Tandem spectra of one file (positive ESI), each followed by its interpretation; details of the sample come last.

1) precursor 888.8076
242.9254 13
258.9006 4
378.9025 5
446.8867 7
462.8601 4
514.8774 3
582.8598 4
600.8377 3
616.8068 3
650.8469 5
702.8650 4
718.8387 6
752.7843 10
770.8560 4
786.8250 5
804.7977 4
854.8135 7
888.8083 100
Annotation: No confident formula. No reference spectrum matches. Retention 53 s.

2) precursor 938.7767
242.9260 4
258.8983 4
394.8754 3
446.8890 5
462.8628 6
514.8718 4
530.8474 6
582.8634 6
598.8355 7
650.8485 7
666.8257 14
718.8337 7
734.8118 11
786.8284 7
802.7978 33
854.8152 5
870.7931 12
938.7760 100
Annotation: Probably not a sample metabolite as such: salt cluster ion, C13H9O22F6Na10K2+. Retention 53 s.

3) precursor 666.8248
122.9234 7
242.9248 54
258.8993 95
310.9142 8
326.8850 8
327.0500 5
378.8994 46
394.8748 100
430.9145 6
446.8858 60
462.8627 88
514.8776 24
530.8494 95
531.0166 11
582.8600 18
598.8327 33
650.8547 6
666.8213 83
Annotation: Reads as inorganic or metal-containing ion. Retention 51 s.

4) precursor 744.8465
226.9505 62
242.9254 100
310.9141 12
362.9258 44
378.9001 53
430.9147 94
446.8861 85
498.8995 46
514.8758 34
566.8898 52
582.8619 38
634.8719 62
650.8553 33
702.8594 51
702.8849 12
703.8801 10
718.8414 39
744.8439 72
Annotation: Probably not a sample metabolite as such: salt cluster ion, C8H12O22SNa11+. Retention 52 s.

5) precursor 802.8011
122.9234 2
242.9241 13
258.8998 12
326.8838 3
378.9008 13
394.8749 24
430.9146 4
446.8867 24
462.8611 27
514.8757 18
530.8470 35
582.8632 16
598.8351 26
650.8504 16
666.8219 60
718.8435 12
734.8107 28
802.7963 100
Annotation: Probably not a sample metabolite as such: salt cluster ion, C11H7O18F6Na8K2+. Retention 52 s.

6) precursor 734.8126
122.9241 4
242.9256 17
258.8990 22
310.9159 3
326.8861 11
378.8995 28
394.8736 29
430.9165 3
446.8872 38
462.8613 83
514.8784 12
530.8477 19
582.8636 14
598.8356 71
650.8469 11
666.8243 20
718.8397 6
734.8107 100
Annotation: Probably not a sample metabolite as such: salt cluster ion, C10H6O16F6Na7K2+. Retention 51 s.

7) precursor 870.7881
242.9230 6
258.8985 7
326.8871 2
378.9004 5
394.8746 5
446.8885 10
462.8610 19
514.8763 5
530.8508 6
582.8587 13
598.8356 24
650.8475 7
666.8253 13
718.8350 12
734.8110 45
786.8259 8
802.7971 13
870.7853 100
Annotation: Probably not a sample metabolite as such: salt cluster ion, C12H8O20F6Na9K2+. Retention 52 s.

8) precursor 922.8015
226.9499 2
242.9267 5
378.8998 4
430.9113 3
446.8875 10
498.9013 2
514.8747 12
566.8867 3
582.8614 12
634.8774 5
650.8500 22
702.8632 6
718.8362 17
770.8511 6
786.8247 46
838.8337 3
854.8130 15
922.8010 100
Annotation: Probably not a sample metabolite as such: salt cluster ion, C13H9O22F6Na11K+. Retention 53 s.

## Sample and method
Source: Escherichia coli
MS platform: TripleTOF 6600
Time: 24 h (stationary phase)
Strain: W3110
Study: Multi-omics of E coli W3110 microbeMASST submission
Tags: Lipidome, Metabolome, Growth phase, E. coli W3110
